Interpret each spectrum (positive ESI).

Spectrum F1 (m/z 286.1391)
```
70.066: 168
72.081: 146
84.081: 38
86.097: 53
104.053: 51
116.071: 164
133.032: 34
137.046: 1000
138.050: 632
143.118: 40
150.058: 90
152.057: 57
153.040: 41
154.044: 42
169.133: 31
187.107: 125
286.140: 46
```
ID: Likely Glycyl-prolyl-hydroxyproline, NCC(=O)N1CCCC1C(=O)N1CC(O)CC1C(=O)O or a close isomer (C12H19N3O5, [M+H]+). A better scan would help confirm this. (p = 0.73). RT 2.3 min.
Candidates for C12H19N3O5 [M+H]+, with the chance of each: 73% Glycyl-prolyl-hydroxyproline, NCC(=O)N1CCCC1C(=O)N1CC(O)CC1C(=O)O | 3% Gly-Pro-Hyp, NCC(=O)N1CCCC1C(=O)N1CCC(O)C1C(=O)O | 24% not listed

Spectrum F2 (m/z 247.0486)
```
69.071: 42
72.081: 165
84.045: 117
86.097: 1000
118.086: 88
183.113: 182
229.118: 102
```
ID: Low-mass fragments fit 84.045 C4H6NO+. No confident formula. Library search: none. RT 2.3 min.

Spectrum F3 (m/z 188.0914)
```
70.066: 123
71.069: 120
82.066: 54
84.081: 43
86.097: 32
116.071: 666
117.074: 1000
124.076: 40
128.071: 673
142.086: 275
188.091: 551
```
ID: Neutral losses: CH2O2 to 142.086, C2H4O2 to 128.071. Main product ions: 128.071 C6H10NO2+, 116.071 C5H10NO2+. Ion formula C8H14NO4+; adduct and structure open. Class: Carboxylic acids and derivatives. (p = 1.00). RT 2.2 min.

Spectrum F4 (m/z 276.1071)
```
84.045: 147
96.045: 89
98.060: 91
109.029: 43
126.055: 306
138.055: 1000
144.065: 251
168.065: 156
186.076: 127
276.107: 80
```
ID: Neutral losses: C5H8O4 to 144.065. Likely N-Acetylmuramic Acid, CC(=O)NC1C(O)OC(CO)C(O)C1OC(C)C(=O)O or a close isomer (C11H19NO8, [M+H-H2O]+). (p = 0.82). RT 2.3 min.
Candidates, with the chance of each: 46% N-Acetylmuramic Acid, CC(=O)NC1C(O)OC(CO)C(O)C1OC(C)C(=O)O as [M+H-H2O]+ | 13% CC(O)=NC1C2OCC(O2)C(O)C1OC(C)C(=O)O as [M+H]+ | 41% not listed

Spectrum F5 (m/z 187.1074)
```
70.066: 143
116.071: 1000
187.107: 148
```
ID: Likely Alanyl-proline, CC(N)C(=O)N1CCCC1C(=O)O or a close isomer (C8H14N2O3, [M+H]+). (p = 0.74). RT 2.1 min.
Candidates for C8H14N2O3 [M+H]+, with the chance of each: 74% Alanyl-proline, CC(N)C(=O)N1CCCC1C(=O)O | 26% not listed

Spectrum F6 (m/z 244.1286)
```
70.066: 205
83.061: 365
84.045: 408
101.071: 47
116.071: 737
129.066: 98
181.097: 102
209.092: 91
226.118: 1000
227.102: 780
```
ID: Neutral losses: NH3 to 227.102, H2O to 226.118. Tentatively glutaminylproline, NC(=O)CCC(N)C(=O)N1CCCC1C(=O)O or a related isomer (C10H17N3O4, [M+H]+). (p = 0.61). RT 2.0 min.
Candidates for C10H17N3O4 [M+H]+, with the chance of each: 61% glutaminylproline, NC(=O)CCC(N)C(=O)N1CCCC1C(=O)O | 39% not listed

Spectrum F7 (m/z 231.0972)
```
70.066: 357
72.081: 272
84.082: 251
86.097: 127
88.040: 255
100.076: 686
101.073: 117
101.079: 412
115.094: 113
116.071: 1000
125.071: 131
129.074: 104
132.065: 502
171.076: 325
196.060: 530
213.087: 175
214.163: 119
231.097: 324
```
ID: Neutral losses: H2O to 213.087, H2O + NH3 to 196.060, C2H4O2 to 171.076. Tentatively Aspartyl-proline, NC(CC(=O)O)C(=O)N1CCCC1C(=O)O or a related isomer (C9H14N2O5, [M+H]+). Class: Carboxylic acids and derivatives. (p = 0.68). RT 2.2 min.
Candidates for C9H14N2O5 [M+H]+, with the chance of each: 68% Aspartyl-proline, NC(CC(=O)O)C(=O)N1CCCC1C(=O)O | 32% not listed

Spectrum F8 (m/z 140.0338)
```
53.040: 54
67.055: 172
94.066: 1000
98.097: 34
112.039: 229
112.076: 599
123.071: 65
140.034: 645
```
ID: Neutral losses: CO to 112.039. Ion formula probably C6H6NO3+. The call may need more than this one scan. Some main peaks are unassigned, so the spectrum may be mixed. RT 2.3 min.

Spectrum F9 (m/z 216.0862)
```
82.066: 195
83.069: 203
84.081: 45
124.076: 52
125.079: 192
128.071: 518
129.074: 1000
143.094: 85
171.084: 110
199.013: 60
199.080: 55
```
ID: Ion formula C9H14NO5+; adduct and structure open. A better scan would help confirm this. Some main peaks are unassigned, so the spectrum may be mixed. RT 2.1 min.

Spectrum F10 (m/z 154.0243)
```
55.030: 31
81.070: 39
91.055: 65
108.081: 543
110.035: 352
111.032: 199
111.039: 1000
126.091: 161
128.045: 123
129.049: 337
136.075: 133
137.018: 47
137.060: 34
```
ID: Neutral losses: CO2 to 110.035. Ion formula probably C5H4N3O3+. The call may need more than this one scan. RT 2.3 min.

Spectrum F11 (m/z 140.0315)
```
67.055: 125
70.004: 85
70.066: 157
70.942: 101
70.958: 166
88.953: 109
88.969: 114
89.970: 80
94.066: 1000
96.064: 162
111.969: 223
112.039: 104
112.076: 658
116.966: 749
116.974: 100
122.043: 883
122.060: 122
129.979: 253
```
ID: No confident formula. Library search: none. RT 2.1 min.

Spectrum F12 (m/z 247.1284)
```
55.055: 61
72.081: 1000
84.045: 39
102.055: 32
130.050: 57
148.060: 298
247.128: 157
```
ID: Main product ions: 148.060 C5H10NO4+, 130.050 C5H8NO3+, 72.081 C4H10N+, 55.055 C4H7+. Likely Val-Glu, CC(C)C(N)C(=O)NC(CCC(=O)O)C(=O)O or a close isomer (C10H18N2O5, [M+H]+). (p = 0.83). RT 2.1 min.
Candidates for C10H18N2O5 [M+H]+, with the chance of each: 83% Val-Glu, CC(C)C(N)C(=O)NC(CCC(=O)O)C(=O)O | 17% not listed

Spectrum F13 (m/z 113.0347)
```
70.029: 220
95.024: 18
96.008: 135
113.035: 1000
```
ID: Neutral losses: NH3 to 96.008, HNCO to 70.029. [M+H]+ of C4H4N2O2, probably Uracil, O=c1cc[nH]c(=O)[nH]1. (p = 0.80). RT 2.2 min.
Candidates for C4H4N2O2 [M+H]+, with the chance of each: 80% Uracil, O=c1cc[nH]c(=O)[nH]1 | 20% not listed

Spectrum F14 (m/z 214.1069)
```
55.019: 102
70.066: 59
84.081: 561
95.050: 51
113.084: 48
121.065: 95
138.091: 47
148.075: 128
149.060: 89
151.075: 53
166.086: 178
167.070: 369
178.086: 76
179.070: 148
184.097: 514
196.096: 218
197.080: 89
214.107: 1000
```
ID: Neutral losses: H2O to 196.096, CH2O to 184.097, H2O + NH3 to 179.070, 2 H2O to 178.086. Peaks explained: 196.096 C10H14NO3+, 184.097 C9H14NO3+, 179.070 C10H11O3+, 167.070 C9H11O3+, 166.086 C9H12NO2+, 84.081 C5H10N+. Ion C10H16NO4+, likely [M+H]+ of C10H15NO4; structure open. (p = 0.75). RT 2.2 min.

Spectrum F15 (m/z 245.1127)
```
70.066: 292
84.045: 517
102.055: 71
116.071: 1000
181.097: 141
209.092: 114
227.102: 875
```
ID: Neutral losses: H2O to 227.102, 2 H2O to 209.092, CH2O2 + H2O to 181.097, C5H7NO3 to 116.071. Tentatively Glu-Pro, NC(CCC(=O)O)C(=O)N1CCCC1C(=O)O or a related isomer (C10H16N2O5, [M+H]+). (p = 0.69). RT 2.3 min.
Candidates for C10H16N2O5 [M+H]+, with the chance of each: 69% Glu-Pro, NC(CCC(=O)O)C(=O)N1CCCC1C(=O)O | 31% not listed

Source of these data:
MS platform: Q Exactive
Material: sewage sludge
Method: iterative inclusion list acquisition
Project: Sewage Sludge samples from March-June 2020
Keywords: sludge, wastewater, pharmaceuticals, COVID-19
